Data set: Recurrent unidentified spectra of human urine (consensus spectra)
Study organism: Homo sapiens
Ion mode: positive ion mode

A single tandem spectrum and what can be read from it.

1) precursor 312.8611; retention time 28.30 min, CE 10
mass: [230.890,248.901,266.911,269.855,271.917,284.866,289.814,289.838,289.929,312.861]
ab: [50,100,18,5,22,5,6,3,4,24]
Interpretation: Likely inorganic or metal-containing ion.
